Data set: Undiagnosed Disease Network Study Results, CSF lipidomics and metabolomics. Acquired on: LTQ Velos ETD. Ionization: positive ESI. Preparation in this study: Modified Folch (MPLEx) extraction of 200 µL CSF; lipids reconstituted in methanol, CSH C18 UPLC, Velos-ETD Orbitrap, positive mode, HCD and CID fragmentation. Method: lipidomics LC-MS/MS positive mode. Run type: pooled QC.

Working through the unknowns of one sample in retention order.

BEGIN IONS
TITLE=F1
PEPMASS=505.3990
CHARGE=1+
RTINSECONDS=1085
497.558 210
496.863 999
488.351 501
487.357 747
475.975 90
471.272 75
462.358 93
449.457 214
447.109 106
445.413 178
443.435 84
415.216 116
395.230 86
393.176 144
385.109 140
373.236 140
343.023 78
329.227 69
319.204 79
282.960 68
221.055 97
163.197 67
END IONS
Tentative composition C30H53N2O4+. A better scan would help confirm this. Much of the strong signal is not assigned to this ion.

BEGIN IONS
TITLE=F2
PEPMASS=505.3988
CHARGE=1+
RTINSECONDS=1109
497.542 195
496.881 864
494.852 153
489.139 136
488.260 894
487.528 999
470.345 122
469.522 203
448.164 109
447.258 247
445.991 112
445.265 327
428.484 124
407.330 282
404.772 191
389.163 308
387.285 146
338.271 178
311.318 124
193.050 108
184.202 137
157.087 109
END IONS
Tentative composition C30H53N2O4+. A better scan would help confirm this.

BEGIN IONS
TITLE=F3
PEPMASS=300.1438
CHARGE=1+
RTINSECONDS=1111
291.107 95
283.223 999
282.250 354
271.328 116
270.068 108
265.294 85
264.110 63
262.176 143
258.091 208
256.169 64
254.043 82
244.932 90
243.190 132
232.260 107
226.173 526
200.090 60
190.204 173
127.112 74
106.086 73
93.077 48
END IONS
Low-mass fragments fit 127.112 C8H15O+, 106.086 C4H12NO2+.

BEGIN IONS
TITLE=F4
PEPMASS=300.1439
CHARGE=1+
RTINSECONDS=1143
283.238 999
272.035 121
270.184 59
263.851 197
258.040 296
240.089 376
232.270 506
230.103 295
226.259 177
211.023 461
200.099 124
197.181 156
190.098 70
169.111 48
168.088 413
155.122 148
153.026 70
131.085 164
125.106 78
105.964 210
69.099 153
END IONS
Low-mass fragments fit 168.088 C6H10N5O+, 131.085 C10H11+.

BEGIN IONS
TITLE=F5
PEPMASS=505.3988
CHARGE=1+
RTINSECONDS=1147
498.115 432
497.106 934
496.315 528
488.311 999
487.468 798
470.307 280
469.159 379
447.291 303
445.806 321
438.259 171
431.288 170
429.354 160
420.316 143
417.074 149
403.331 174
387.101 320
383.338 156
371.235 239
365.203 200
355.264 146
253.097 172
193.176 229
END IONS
Tentative composition C30H53N2O4+. A better scan would help confirm this. Much of the strong signal is not assigned to this ion.

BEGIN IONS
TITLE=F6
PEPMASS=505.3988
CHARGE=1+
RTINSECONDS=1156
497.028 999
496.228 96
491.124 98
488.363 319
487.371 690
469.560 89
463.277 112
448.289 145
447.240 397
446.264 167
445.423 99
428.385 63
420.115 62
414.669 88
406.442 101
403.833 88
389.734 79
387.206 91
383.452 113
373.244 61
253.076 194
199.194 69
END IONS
Tentative composition C30H53N2O4+. A better scan would help confirm this. Much of the strong signal is not assigned to this ion.

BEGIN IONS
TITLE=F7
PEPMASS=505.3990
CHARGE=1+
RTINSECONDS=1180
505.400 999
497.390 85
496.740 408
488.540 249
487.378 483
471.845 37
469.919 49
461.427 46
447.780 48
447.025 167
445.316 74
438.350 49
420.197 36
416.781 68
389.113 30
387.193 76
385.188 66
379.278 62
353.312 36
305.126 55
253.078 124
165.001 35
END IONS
Tentative composition C30H53N2O4+. A better scan would help confirm this.

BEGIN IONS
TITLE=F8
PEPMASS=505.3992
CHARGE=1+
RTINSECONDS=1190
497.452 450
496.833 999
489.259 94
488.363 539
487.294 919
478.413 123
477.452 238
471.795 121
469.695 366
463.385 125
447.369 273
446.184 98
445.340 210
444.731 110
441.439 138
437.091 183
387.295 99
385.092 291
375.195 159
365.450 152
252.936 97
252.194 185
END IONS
Tentative composition C30H53N2O4+. A better scan would help confirm this. Much of the strong signal is not assigned to this ion.

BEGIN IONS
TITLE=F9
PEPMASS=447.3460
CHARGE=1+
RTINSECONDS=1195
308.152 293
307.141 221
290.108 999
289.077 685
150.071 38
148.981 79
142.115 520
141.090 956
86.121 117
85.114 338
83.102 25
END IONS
Tentative composition C28H47O4+. Much of the strong signal is not assigned to this ion.

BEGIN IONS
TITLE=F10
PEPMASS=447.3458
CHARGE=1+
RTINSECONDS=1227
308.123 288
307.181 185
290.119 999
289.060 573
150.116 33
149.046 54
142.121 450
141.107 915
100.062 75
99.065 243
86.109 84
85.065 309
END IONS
Tentative composition C28H47O4+. Much of the strong signal is not assigned to this ion.

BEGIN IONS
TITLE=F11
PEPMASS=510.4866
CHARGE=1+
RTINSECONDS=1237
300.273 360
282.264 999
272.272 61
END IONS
Tentative composition C32H64NO3+. A better scan would help confirm this. Much of the strong signal is not assigned to this ion.

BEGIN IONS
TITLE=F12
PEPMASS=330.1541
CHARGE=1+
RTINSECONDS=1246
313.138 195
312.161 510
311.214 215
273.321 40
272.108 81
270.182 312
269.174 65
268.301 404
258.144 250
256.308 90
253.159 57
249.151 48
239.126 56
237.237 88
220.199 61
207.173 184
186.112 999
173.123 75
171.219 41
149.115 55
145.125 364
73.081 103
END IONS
Tentative composition C15H24NO7+.

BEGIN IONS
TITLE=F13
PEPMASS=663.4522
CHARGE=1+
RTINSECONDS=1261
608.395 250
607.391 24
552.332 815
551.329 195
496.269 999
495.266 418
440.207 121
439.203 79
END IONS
Tentatively Tris(2,4-di-tert-butylphenyl)phosphate, CC(C)(C)c1ccc(OP(=O)(Oc2ccc(C(C)(C)C)cc2C(C)(C)C)Oc2ccc(C(C)(C)C)cc2C(C)(C)C)c(C(C)(C)C)c1 (C42H63O4P, [M+H]+).

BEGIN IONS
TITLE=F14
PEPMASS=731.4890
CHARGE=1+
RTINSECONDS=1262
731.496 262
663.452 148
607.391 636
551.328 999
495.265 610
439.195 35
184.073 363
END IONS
Formula candidates: C45H68N2O4P+ (70% of fragment height).

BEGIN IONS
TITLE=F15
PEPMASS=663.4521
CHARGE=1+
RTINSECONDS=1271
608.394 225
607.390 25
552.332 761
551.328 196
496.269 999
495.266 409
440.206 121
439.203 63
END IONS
Tentatively Tris(2,4-di-tert-butylphenyl)phosphate, CC(C)(C)c1ccc(OP(=O)(Oc2ccc(C(C)(C)C)cc2C(C)(C)C)Oc2ccc(C(C)(C)C)cc2C(C)(C)C)c(C(C)(C)C)c1 (C42H63O4P, [M+H]+).
